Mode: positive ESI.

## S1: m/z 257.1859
++ 5-25%: [70.0673 / 120.0805 [C8H10N+] / 130.0643 [C9H8N+] / 131.0721 / 168.0802 / 169.0884 / 170.0940 / 171.1040 [C12H13N+•] / 181.0887 / 196.1122 / 242.1175]
+++ 25-60%: [182.0962 / 186.1276 [C13H16N+]]
++++ 60-100%: [144.1014 [C7H14NO2+]]
-> Ion C13H25N2O3+, likely [M+H]+ of C13H24N2O3; structure open. This scan alone may not settle the call. It comes off at 3.6 min.
Chance of each structure for C13H24N2O3 [M+H]+: CCOC(=O)C1CCCN1C(=O)C(N)C(C)CC, p=0.07; CCOC(=O)C1CCCN1C(=O)C(N)CC(C)C (in silico), p=0.06; other, p=0.87

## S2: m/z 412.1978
++ 5-25%: [127.0397 [C6H7O3+] / 132.0818 [C9H10N+] / 160.0749 [C10H10NO+] / 162.0924 / 172.1101 / 182.0959 [C13H12N+] / 308.1504 / 311.1055 [C20H13N3O+•] / 352.1680 / 354.1519 / 410.2154]
+++ 25-60%: [307.1454]
++++ 60-100%: [353.1489 [C20H21N2O4+] / 412.1965 [C21H26N5O4+ (precursor)]]
-> Tentative composition C21H26N5O4+. It comes off at 4.0 min.

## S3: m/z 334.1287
++ 5-25%: [86.0954 / 114.0544 [C5H8NO2+] / 120.0791 / 141.0553 [C7H9O3+] / 160.1014 / 173.1284 / 193.1053 / 195.0851 / 272.1864 / 318.1817]
+++ 25-60%: [149.0606 [C9H9O2+] / 192.1017 [C11H14NO2+] / 274.1806]
++++ 60-100%: [194.0814 [C10H12NO3+]]
-> Tentative composition C17H20NO6+. It comes off at 3.5 min.

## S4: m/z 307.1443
++ 5-25%: [130.0656 [C9H8N+] / 144.0806 [C10H10N+] / 156.0813 [C11H10N+] / 219.1029 / 231.1019 / 232.1110 / 234.1275 [C17H16N+] / 235.1308 / 243.1033 / 245.1151 / 290.1170 [C19H16NO2+] / 291.1158]
+++ 25-60%: [230.0960 [C17H12N+]]
++++ 60-100%: [244.1120 [C18H14N+]]
-> [M+H]+ of C19H18N2O2; best candidate, uncertain: O=C(O)C1Cc2c([nH]c3ccccc23)C(Cc2ccccc2)N1. It comes off at 4.1 min.
Chance of each structure for C19H18N2O2 [M+H]+: O=C(O)C1Cc2c([nH]c3ccccc23)C(Cc2ccccc2)N1, p=0.68; other, p=0.32

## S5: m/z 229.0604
+ 0-5%: [130.0591]
++ 5-25%: [128.0498 [C9H6N+] / 152.1080 / 184.0594 / 211.0485 / 229.0580]
++++ 60-100%: [155.0593 / 156.0448 [C10H6NO+] / 183.0548 [C11H7N2O+] / 201.0660 [C11H9N2O2+]]
-> Ion C12H9N2O3+, likely [M+H]+ of C12H8N2O3; structure open. It comes off at 4.2 min.
Chance of each structure for C12H8N2O3 [M+H]+: 4-oxo-1,5-dihydropyrido[3,2-b]indole-2-carboxylic acid, O=C(O)c1cc(=O)c2[nH]c3ccccc3c2[nH]1, p=0.03; 5-oxo-2,9-dihydropyrido[3,4-b]indole-3-carboxylic acid, O=C(O)c1cc2c(c[nH]1)[nH]c1cccc(=O)c12, p=0.03; 8-hydroxy-9H-pyrido[3,4-b]indole-3-carboxylic acid, O=C(O)c1cc2c(cn1)[nH]c1c(O)cccc12, p=0.03; 6-Hydroxy-beta-carboline-1-carboxylic acid, O=C(O)c1nccc2c1[nH]c1ccc(O)cc12, p=0.03; other, p=0.88

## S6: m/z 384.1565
++ 5-25%: [158.0955 [C11H12N+] / 168.0801 [C12H10N+] / 185.1060 / 196.0795 / 250.1328 / 320.1411 / 325.1352 / 348.1342 [C20H18N3O3+] / 366.1455 [C20H20N3O4+] / 384.1539 [C20H22N3O5+ (precursor)]]
+++ 25-60%: [183.0755 [C8H11N2O3+] / 278.1281 [C17H16N3O+] / 294.1219 [C14H18N2O5+•]]
++++ 60-100%: [324.1346 [C18H18N3O3+]]
-> Tentative composition C20H22N3O5+. It comes off at 3.5 min.

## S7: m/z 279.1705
+ 0-5%: [166.0872 [C9H12NO2+]]
++ 5-25%: [103.0542 [C8H7+] / 121.0838]
+++ 25-60%: [86.0976]
++++ 60-100%: [120.0813 [C8H10N+]]
-> Tentatively 2-[[(2S)-2-amino-3-phenylpropanoyl]amino]hexanoic acid, CCCCC(NC(=O)C(N)Cc1ccccc1)C(=O)O or a related isomer (C15H22N2O3, [M+H]+). This scan alone may not settle the call. It comes off at 3.5 min.

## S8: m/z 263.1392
+ 0-5%: [120.0811 [C8H10N+] / 147.0473 / 150.0726 / 162.0788 / 206.0672 / 207.1140]
++ 5-25%: [148.0636 [C8H8N2O+•] / 150.1131 / 151.1254 / 161.0700 [C9H9N2O+] / 175.0855 / 218.1544]
++++ 60-100%: [149.0709 [C8H9N2O+] / 263.1391 [C14H19N2O3+ (precursor)]]
-> Tentative composition C14H19N2O3+. May be an in-source fragment. It comes off at 3.8 min.

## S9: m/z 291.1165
++ 5-25%: [84.0455 / 130.0654 [C9H8N+] / 145.0824 / 155.0730 [C11H9N+•] / 156.0797 / 160.0771 / 167.0759 / 168.0813 [C12H10N+] / 171.0997 / 188.0699 [C11H10NO2+] / 231.1480]
+++ 25-60%: [146.0597 [C9H8NO+]]
++++ 60-100%: [144.0806 [C10H10N+] / 170.0974 [C12H12N+]]
-> Ion C15H19N2O2S+, likely [M+H]+ of C15H18N2O2S; structure open. It comes off at 3.7 min.
Chance of each structure for C15H18N2O2S [M+H]+: CSCCC1NC(C(=O)O)Cc2c1[nH]c1ccccc21 (in silico), p=0.18; other, p=0.82

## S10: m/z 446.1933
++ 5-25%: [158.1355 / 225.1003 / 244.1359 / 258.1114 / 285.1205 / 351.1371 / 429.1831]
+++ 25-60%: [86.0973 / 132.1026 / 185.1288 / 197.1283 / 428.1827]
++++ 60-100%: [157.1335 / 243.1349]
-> Losses from the precursor: H2O to 428.1827. By mass alone: 157.1335 C8H17N2O+. No formula scored well. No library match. It comes off at 3.7 min.

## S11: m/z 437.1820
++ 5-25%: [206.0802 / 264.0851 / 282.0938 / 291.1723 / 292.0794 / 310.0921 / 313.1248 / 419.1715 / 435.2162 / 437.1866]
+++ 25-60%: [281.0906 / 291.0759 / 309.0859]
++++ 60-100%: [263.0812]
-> Composition C23H25N4O5+; not identified further. It comes off at 4.3 min.

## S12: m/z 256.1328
++ 5-25%: [140.0699 [C7H10NO2+] / 154.0649 [C11H8N+] / 155.0722 [C11H9N+•] / 156.0814 [C11H10N+] / 158.0605 [C10H8NO+] / 167.0708 / 169.0853 / 180.0815 [C13H10N+] / 182.0950 / 196.0761 [C13H10NO+]]
+++ 25-60%: [130.0651 [C9H8N+] / 181.0889 [C13H11N+•] / 196.1120 [C14H14N+]]
++++ 60-100%: [168.0801 [C12H10N+]]
-> Ion C16H18NO2+, likely [M+H]+ of C16H17NO2; structure open. It comes off at 3.9 min.
Chance of each structure: Prodolic acid, CCCC1(CC(=O)O)OCCc2c1[nH]c1ccccc21 as [M+H-H2O]+, p=0.08; 3-[7-(3-methylbut-2-enyl)-1H-indol-3-yl]prop-2-enoic acid, CC(C)=CCc1cccc2c(C=CC(=O)O)c[nH]c12 as [M+H]+, p=0.03; other, p=0.89

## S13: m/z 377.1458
++ 5-25%: [172.0845 / 199.0444 / 200.0882 [C4H14N3O6+] / 216.0782 [C13H12O3+•] / 244.0930 / 255.1081 [C10H15N4O4+] / 269.1290 [C16H17N2O2+] / 285.1202 [C11H17N4O5+] / 331.1248 / 359.1302 / 375.1549 / 375.1913]
+++ 25-60%: [377.1482 [C17H21N4O6+ (precursor)]]
++++ 60-100%: [243.0872]
-> [M+H]+ of C17H20N4O6; best candidate, uncertain: Riboflavin, Cc1cc2nc3c(=O)[nH]c(=O)nc-3n(CC(O)C(O)C(O)CO)c2cc1C. Class: Pteridines and derivatives. It comes off at 3.3 min.
Chance of each structure for C17H20N4O6 [M+H]+: Riboflavin, Cc1cc2nc3c(=O)[nH]c(=O)nc-3n(CC(O)C(O)C(O)CO)c2cc1C, p=0.56; Cc1ccc2c(nc3c(=O)[nH]c(=O)nc-3n2CC(O)C(O)C(O)CO)c1C, p=0.06; other, p=0.38

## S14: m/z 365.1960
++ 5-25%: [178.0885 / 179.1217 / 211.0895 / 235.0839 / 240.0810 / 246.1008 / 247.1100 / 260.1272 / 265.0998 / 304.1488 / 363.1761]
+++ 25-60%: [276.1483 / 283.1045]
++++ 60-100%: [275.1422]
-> Composition C20H29O6+; not identified further. This scan alone may not settle the call. It comes off at 4.0 min.

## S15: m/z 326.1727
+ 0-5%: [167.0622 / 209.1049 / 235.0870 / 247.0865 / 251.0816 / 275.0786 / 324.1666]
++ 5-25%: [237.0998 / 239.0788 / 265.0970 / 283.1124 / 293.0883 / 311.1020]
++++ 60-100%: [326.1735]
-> Composition C18H25NNaO3+; not identified further. Another ion of the same compound would help confirm this. It comes off at 4.4 min.

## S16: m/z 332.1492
+ 0-5%: [103.0545 [C8H7+] / 149.0591 [C9H9O2+]]
++ 5-25%: [141.0550 [C7H9O3+] / 164.0704 [C9H10NO2+] / 164.1069 [C10H14NO+] / 186.0925 / 193.1051]
++++ 60-100%: [192.1020 [C11H14NO2+]]
-> Ion C18H22NO5+, likely [M+H]+ of C18H21NO5; structure open. It comes off at 4.2 min.

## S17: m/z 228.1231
++ 5-25%: [99.0452 / 114.0552 [C5H8NO2+] / 127.0568 / 154.0643 / 181.0746 / 183.1205 / 199.0848 / 203.0282 / 228.1219 [C11H18NO4+ (precursor)]]
+++ 25-60%: [113.0481 / 126.0551 [C6H8NO2+] / 140.0714 [C7H10NO2+] / 167.0703 [C9H11O3+]]
++++ 60-100%: [182.1183 [C10H16NO2+]]
-> Ion C11H18NO4+, likely [M+H]+ of C11H17NO4; structure open. It comes off at 3.5 min.

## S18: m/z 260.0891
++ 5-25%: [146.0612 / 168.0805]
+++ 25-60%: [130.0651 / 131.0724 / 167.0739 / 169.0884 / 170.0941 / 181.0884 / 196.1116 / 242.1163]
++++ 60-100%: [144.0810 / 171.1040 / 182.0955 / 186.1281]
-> By mass alone: 144.0810 C10H10N+, 130.0651 C9H8N+. No formula scored well. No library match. It comes off at 3.6 min.

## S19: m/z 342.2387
+ 0-5%: [157.0877 / 194.1175 [C11H16NO2+] / 211.1417 / 297.1608]
++ 5-25%: [70.0674 / 86.0963 [C5H12N+] / 116.0694 / 125.0709 [C6H9N2O+] / 156.0812 [C11H10N+] / 174.0895 / 183.1485 [C10H19N2O+] / 197.1281 [C10H17N2O2+] / 230.1546]
++++ 60-100%: [229.1542 [C11H21N2O3+]]
-> [M+H]+ of C17H31N3O4; probably diprotin A, CCC(C)C(N)C(=O)N1CCCC1C(=O)NC(C(=O)O)C(C)CC or a near isomer. It comes off at 3.5 min.
Chance of each structure for C17H31N3O4 [M+H]+: diprotin A, CCC(C)C(N)C(=O)N1CCCC1C(=O)NC(C(=O)O)C(C)CC, p=0.23; Ile-Pro-Leu, CCC(C)C(N)C(=O)N1CCCC1C(=O)NC(CC(C)C)C(=O)O, p=0.08; Leu-Pro-Ile, CCC(C)C(NC(=O)C1CCCN1C(=O)C(N)CC(C)C)C(=O)O, p=0.07; CCC(C)C(N)C(=O)N1CCCC1C(=O)NC(C(=O)OC)C(C)C (in silico), p=0.03; other, p=0.59

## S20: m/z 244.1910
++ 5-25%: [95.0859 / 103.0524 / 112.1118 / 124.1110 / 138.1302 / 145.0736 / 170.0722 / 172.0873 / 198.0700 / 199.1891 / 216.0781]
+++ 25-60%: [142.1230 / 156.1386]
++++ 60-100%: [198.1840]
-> Composition C13H26NO3+; not identified further. This scan alone may not settle the call. It comes off at 4.0 min.

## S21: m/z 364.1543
+ 0-5%: [120.0830]
++ 5-25%: [103.0543 [C8H7+] / 107.0495 [C7H7O+] / 131.0498 [C9H7O+] / 158.0972 [C11H12N+] / 185.0829 [C12H11NO+•] / 198.0923 [C13H12NO+] / 217.1045 / 243.0852 / 334.1399]
+++ 25-60%: [216.1021 [C13H14NO2+] / 242.0812 [C14H12NO3+] / 333.1375]
++++ 60-100%: [364.1545 [C22H22NO4+ (precursor)]]
-> Tentative composition C22H22NO4+. It comes off at 3.8 min.

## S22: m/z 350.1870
+ 0-5%: [167.0614 [C11H7N2+] / 185.0735 / 224.0916 / 247.1104 [C16H13N3+•] / 249.1019 [C16H13N2O+] / 250.1075 / 268.1162 / 276.1488 [C18H18N3+] / 278.1416]
++ 5-25%: [211.0878 / 223.0865 [C14H11N2O+] / 267.1122 [C16H15N2O2+] / 275.1413 [C18H17N3+•]]
++++ 60-100%: [350.1865 [C21H24N3O2+ (precursor)]]
-> Tentative composition C21H24N3O2+. It comes off at 4.2 min.

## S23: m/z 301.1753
++ 5-25%: [70.0664 / 152.0697 [C8H10NO2+] / 153.0626 / 159.1160 [C12H15+] / 178.0882 / 185.0735 / 189.0671 / 207.1001 / 223.0877 / 267.1124 / 299.1627]
+++ 25-60%: [86.0974 [C5H12N+]]
++++ 60-100%: [116.0709 [C5H10NO2+] / 158.1170 [C8H16NO2+]]
-> Tentative composition C14H25N2O5+. The call may need more than this one scan. It comes off at 3.8 min.

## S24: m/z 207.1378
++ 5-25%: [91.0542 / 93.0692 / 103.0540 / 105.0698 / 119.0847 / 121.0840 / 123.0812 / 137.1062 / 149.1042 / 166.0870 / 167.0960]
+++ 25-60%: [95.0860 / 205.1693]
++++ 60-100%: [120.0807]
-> By mass alone: 105.0698 C8H9+, 103.0540 C8H7+, 95.0860 C7H11+, 91.0542 C7H7+. No formula scored well. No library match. It comes off at 3.4 min.

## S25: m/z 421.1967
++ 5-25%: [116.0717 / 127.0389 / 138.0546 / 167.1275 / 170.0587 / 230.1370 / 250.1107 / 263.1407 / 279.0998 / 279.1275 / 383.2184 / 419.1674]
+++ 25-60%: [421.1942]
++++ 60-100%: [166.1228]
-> By mass alone: 166.1228 C10H16NO+, 138.0546 C7H8NO2+, 127.0389 C6H7O3+. No formula scored well. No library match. It comes off at 3.8 min.

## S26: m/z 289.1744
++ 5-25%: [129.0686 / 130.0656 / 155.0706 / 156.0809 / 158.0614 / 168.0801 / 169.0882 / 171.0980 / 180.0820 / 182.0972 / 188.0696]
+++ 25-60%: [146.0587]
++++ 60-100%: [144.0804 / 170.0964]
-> By mass alone: 170.0964 C12H12N+, 156.0809 C11H10N+, 155.0706 C8H11O3+, 144.0804 C10H10N+, 130.0656 C9H8N+. No formula scored well. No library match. It comes off at 3.7 min.

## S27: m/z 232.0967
++ 5-25%: [91.0566 / 107.0506 / 120.0819 / 141.0716 / 143.0710 [C7H11O3+] / 156.0823 / 158.0947 / 160.0924 / 168.0812 [C12H10N+] / 184.0751 [C12H10NO+] / 187.0924]
+++ 25-60%: [103.0545 [C8H7+] / 130.0655 [C9H8N+]]
++++ 60-100%: [186.0915 [C12H12NO+]]
-> Tentative composition C13H14NO3+. Another ion of the same compound would help confirm this. It comes off at 3.7 min.

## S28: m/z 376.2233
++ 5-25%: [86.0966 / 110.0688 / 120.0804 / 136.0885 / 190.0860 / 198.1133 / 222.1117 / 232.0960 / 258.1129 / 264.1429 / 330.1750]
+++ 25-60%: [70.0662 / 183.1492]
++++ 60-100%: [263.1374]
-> Tentative composition C20H30N3O4+. It comes off at 3.8 min.

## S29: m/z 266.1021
+ 0-5%: [121.0838 / 166.0869 [C9H12NO2+]]
++ 5-25%: [101.0241 [C4H5O3+] / 103.0545 [C8H7+] / 156.0792 / 174.0920 [C11H12NO+] / 184.0756 [C12H10NO+] / 202.0865 [C12H12NO2+]]
++++ 60-100%: [120.0809 [C8H10N+]]
-> [M+H]+ of C13H15NO5; best candidate, uncertain: N-succinyl-phenylalanine, O=C(O)CCC(=O)NC(Cc1ccccc1)C(=O)O. Class: Carboxylic acids and derivatives. It comes off at 3.5 min.
Chance of each structure for C13H15NO5 [M+H]+: N-succinyl-phenylalanine, O=C(O)CCC(=O)NC(Cc1ccccc1)C(=O)O, p=0.70; other, p=0.30

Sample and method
Source given for the study: food metagenome
Mass spectrometer: maXis
Study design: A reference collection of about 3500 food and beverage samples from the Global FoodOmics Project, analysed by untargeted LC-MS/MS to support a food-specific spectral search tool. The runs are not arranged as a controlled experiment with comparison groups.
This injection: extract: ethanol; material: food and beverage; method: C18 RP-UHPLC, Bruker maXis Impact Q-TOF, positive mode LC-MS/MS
Title: Global Foodomics dataset 3500
Repository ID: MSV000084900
